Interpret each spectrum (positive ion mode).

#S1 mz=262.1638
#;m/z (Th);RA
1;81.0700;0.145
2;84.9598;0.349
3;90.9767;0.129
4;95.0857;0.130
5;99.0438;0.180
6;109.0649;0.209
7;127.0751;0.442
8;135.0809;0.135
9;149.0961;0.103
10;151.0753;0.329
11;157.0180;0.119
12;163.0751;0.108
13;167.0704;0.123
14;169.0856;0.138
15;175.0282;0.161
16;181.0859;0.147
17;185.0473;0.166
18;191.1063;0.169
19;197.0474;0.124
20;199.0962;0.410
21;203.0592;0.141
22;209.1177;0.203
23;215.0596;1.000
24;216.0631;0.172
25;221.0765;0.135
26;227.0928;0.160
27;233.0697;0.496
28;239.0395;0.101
Ion C12H24NO5+, likely [M+NH4]+ of C12H20O5; structure open. Elutes at 46 s.

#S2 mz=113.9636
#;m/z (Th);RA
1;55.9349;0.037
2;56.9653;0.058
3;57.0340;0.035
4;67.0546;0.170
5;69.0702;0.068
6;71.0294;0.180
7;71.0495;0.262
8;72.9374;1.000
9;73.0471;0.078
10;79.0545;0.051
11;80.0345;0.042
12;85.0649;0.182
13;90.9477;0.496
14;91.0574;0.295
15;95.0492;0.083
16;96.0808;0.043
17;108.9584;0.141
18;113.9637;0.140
No confident match or formula. Elutes at 41 s.

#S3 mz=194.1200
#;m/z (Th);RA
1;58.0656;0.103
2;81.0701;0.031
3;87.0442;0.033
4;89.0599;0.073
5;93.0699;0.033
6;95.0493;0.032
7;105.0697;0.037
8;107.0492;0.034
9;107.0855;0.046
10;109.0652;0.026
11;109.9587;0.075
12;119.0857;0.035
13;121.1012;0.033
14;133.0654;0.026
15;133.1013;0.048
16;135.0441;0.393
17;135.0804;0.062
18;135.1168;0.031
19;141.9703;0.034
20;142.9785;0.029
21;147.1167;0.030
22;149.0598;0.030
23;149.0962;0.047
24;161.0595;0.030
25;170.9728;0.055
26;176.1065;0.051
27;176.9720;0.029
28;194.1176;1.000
Low-mass fragments fit 109.0652 C7H9O+, 89.0599 C4H9O2+, 58.0656 C3H8N+. Elutes at 41 s.

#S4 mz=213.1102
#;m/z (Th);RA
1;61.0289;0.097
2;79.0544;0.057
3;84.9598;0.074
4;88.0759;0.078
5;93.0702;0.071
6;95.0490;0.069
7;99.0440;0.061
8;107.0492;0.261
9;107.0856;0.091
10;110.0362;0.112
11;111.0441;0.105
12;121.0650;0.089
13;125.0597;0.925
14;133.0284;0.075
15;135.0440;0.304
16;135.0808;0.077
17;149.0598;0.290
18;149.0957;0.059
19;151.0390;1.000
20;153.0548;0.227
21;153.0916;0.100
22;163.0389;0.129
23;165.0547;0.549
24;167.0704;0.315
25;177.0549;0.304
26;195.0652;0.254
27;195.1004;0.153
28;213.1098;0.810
Best ion formula, uncertain: C9H18NaO4+. The call may need more than this one scan. Some main peaks are unassigned, so the spectrum may be mixed. Elutes at 44 s.

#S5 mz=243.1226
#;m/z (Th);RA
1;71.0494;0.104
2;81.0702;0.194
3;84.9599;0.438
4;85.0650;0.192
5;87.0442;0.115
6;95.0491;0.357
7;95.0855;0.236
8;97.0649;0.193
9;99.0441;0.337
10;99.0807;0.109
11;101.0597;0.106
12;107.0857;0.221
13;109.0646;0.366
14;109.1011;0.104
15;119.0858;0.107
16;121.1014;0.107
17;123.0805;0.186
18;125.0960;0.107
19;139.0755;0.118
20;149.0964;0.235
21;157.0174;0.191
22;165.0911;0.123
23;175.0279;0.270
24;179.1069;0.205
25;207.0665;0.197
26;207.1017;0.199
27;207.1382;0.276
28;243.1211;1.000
Best ion formula, uncertain: C12H19O5+. This scan alone may not settle the call. Elutes at 42 s.
Annotated peaks: 243.1211 precursor; 207.1017 C12H15O3+ (loss of 2 H2O); 179.1069 C11H15O2+ (loss of CH2O2 + H2O); 165.0911 C10H13O2+ (loss of C2H6O3); 149.0964 C10H13O+ (loss of C2H6O4); 139.0755 C8H11O2+; 119.0858 C9H11+; 109.1011 C8H13+; 109.0646 C7H9O+; 107.0857 C8H11+; 101.0597 C5H9O2+; 99.0807 C6H11O+; 99.0441 C5H7O2+; 97.0649 C6H9O+; 95.0855 C7H11+; 95.0491 C6H7O+; 87.0442 C4H7O2+; 85.0650 C5H9O+; 81.0702 C6H9+; 71.0494 C4H7O+

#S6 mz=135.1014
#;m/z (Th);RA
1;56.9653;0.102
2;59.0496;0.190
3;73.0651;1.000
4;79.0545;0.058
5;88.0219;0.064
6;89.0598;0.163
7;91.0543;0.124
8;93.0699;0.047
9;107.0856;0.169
Ion C6H15O3+, likely [M+H]+ of C6H14O3; structure open. This scan alone may not settle the call. Elutes at 42 s.
Annotated peaks: 89.0598 C4H9O2+ (loss of C2H6O); 73.0651 C4H9O+ (loss of C2H6O2); 59.0496 C3H7O+ (loss of C3H8O2)
Chance of each structure for C6H14O3 [M+H]+: 2-(2-Ethoxyethoxy)ethanol, CCOCCOCCO 0.47; 2-(1-ethoxyethoxy)ethanol, CCOC(C)OCCO 0.03; something else 0.50

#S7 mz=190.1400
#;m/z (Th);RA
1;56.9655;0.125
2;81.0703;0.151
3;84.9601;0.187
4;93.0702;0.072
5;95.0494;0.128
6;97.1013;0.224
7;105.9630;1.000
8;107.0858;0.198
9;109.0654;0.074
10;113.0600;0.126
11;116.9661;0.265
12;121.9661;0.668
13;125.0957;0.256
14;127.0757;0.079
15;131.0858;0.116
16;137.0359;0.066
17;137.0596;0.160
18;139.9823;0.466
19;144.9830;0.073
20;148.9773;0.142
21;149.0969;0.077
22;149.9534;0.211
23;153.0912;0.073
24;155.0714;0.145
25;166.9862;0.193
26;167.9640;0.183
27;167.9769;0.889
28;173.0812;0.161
Unknown. Elutes at 41 s.

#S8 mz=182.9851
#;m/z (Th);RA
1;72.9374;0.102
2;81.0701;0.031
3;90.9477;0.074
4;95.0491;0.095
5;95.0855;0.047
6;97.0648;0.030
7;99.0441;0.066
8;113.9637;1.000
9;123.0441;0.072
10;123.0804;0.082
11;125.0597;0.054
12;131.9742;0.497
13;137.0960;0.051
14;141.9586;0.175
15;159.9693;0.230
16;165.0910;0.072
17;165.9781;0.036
Reads as iron adduct ion (FeC5H7N2O2+). This scan alone may not settle the call. Elutes at 45 s.

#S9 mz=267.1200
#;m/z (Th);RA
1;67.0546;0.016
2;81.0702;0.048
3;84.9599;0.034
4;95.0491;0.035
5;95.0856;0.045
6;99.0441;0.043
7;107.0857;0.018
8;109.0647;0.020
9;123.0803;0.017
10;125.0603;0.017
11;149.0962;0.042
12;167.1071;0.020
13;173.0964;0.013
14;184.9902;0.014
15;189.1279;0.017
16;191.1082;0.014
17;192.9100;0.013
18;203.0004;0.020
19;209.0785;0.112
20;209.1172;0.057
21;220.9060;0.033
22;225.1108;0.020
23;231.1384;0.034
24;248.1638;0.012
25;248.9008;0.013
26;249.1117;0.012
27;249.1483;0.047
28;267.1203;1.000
Best ion formula, uncertain: C12H20NaO5+. Elutes at 40 s.
Annotated peaks: 267.1203 precursor; 225.1108 C10H18NaO4+ (loss of C2H2O); 209.1172 C12H17O3+ (loss of H3NaO2); 209.0785 C9H14NaO4+ (loss of C3H6O); 173.0964 C12H13O+ (loss of H7NaO4); 167.1071 C10H15O2+; 149.0962 C10H13O+; 125.0603 C7H9O2+; 109.0647 C7H9O+; 107.0857 C8H11+; 99.0441 C5H7O2+; 95.0856 C7H11+; 95.0491 C6H7O+; 81.0702 C6H9+; 67.0546 C5H7+

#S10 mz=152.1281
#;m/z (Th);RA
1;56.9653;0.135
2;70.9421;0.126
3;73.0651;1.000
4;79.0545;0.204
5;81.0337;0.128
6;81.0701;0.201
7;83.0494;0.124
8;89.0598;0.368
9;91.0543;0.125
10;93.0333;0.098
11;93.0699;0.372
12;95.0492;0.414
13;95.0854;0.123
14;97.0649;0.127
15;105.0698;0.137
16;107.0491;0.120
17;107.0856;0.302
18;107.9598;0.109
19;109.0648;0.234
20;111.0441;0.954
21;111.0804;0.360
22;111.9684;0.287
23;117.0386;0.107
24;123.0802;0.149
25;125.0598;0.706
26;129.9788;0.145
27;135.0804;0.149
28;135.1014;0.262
Tentatively 2-(2-Ethoxyethoxy)ethanol, CCOCCOCCO (C6H14O3, [M+NH4]+). Some main peaks are unassigned, so the spectrum may be mixed. Elutes at 46 s.

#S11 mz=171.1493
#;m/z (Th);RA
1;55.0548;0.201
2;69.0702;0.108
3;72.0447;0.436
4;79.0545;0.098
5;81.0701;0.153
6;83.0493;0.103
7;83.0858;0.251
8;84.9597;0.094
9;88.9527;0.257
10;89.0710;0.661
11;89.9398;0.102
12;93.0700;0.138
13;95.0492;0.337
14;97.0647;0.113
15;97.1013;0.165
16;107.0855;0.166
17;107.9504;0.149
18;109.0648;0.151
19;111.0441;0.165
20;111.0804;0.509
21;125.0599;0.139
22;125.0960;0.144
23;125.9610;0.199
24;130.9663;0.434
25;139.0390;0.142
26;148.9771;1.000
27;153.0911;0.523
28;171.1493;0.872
Best ion formula, uncertain: C9H19N2O+. Elutes at 40 s.

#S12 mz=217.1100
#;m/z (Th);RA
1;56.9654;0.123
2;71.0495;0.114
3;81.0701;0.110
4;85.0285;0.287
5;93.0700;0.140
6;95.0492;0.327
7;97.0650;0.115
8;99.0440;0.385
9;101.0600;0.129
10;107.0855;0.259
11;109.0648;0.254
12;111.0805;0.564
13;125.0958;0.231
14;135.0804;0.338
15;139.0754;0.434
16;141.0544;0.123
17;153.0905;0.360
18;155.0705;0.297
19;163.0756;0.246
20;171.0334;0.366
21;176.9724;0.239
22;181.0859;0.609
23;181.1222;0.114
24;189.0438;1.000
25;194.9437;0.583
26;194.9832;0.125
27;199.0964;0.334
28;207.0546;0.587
Low-mass fragments fit 107.0855 C8H11+, 93.0700 C7H9+, 81.0701 C6H9+, 71.0495 C4H7O+. Elutes at 45 s.

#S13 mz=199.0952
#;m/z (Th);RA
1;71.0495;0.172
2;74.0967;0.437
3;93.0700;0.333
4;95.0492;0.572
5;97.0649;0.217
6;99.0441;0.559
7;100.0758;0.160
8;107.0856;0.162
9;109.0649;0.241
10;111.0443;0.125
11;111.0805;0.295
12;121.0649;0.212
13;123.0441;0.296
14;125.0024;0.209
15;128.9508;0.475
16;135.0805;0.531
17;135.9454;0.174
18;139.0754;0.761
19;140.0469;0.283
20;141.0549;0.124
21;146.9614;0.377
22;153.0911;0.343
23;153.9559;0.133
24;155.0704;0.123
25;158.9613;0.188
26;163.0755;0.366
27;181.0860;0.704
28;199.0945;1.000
Precursor loses H2O to 181.0860, CH2O2 to 153.0911, C2H4O2 to 139.0754, CH2O2 + H2O to 135.0805. Low-mass fragments fit 107.0856 C8H11+, 93.0700 C7H9+, 71.0495 C4H7O+. Elutes at 43 s.

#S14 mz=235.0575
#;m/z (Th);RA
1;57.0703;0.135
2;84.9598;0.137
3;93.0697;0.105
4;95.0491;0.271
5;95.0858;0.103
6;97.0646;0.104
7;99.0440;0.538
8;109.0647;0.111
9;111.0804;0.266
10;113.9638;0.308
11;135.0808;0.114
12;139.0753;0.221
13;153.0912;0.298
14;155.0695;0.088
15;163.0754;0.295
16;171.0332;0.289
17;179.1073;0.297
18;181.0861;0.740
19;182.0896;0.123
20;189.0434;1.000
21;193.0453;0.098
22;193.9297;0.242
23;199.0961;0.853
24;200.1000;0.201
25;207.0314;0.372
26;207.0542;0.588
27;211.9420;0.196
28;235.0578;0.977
Best ion formula, uncertain: C10H12NaO5+. This scan alone may not settle the call. Some main peaks are unassigned, so the spectrum may be mixed. Elutes at 44 s.

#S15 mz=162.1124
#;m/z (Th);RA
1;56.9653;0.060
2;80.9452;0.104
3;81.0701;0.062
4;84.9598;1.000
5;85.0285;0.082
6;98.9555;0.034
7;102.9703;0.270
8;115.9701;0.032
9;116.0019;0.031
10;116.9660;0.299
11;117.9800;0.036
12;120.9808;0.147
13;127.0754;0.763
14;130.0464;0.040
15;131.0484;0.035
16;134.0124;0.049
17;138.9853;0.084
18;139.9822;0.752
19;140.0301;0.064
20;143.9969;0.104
Ion C7H16NO3+, likely [M+NH4]+ of C7H12O3; structure open. Some main peaks are unassigned, so the spectrum may be mixed. Elutes at 40 s.

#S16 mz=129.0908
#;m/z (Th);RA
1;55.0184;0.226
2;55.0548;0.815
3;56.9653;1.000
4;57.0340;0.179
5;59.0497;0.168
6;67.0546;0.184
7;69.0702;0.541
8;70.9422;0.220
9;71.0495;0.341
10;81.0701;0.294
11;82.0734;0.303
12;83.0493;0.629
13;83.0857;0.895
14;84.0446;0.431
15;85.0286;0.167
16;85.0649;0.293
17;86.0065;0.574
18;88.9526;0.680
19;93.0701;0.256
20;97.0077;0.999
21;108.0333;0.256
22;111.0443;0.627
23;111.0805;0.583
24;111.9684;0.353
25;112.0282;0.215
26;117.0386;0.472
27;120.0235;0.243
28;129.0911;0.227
Precursor loses H2O to 111.0805, CH2O2 to 83.0857, C2H6O to 83.0493, C2H4O2 to 69.0702. Low-mass fragments fit 85.0286 C4H5O2+, 84.0446 C4H6NO+, 83.0857 C6H11+, 81.0701 C6H9+, 71.0495 C4H7O+, 69.0702 C5H9+, 67.0546 C5H7+, 59.0497 C3H7O+, 57.0340 C3H5O+, 55.0548 C4H7+, 55.0184 C3H3O+. Elutes at 43 s.

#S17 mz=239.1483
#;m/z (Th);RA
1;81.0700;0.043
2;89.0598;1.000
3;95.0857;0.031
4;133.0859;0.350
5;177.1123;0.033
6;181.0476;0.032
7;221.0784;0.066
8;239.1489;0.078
[M+H]+ of C10H22O6, probably pentaethylene glycol, OCCOCCOCCOCCOCCO. Elutes at 42 s.
Annotated peaks: 239.1489 precursor; 89.0598 C4H9O2+ (*CCOCCO); 81.0700 C6H9+
Chance of each structure for C10H22O6 [M+H]+: pentaethylene glycol, OCCOCCOCCOCCOCCO 0.88; something else 0.12

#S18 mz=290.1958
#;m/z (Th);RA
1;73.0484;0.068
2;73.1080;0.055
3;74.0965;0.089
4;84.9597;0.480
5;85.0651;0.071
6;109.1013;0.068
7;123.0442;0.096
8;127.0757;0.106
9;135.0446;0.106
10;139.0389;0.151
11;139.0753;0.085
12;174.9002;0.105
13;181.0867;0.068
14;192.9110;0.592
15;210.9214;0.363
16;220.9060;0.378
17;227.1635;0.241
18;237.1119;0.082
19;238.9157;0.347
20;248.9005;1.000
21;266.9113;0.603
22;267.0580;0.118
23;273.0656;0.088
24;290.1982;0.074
Best ion formula, uncertain: C14H28NO5+. This scan alone may not settle the call. Some main peaks are unassigned, so the spectrum may be mixed. Elutes at 41 s.

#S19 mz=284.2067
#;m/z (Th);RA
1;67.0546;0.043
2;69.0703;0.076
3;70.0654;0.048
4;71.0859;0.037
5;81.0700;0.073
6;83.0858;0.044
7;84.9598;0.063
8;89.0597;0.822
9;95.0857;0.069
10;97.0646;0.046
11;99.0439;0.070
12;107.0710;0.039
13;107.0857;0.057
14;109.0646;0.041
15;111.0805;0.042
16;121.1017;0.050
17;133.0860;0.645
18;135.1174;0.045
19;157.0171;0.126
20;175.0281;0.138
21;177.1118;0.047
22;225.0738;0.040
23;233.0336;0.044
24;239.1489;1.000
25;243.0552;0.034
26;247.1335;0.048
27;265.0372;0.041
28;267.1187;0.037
Ion C12H30NO6+, likely [M+NH4]+ of C12H26O6; structure open. Elutes at 41 s.
Annotated peaks: 239.1489 C10H23O6+ (loss of C2H7N); 135.1174 C10H15+; 111.0805 C7H11O+; 109.0646 C7H9O+; 107.0857 C8H11+; 99.0439 C5H7O2+; 97.0646 C6H9O+; 95.0857 C7H11+; 89.0597 C4H9O2+; 83.0858 C6H11+; 81.0700 C6H9+; 69.0703 C5H9+; 67.0546 C5H7+

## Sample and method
Sample origin: Homo sapiens
Mass spectrometer: Q Exactive
Preparation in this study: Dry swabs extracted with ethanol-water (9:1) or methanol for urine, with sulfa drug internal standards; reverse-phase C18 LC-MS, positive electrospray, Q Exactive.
This injection: extract: ethanol-water (9:1); material: arm skin; method: C18 positive ESI, Q Exactive; clinical group: healthy
Data set: Amerindians UrbanizationGradient
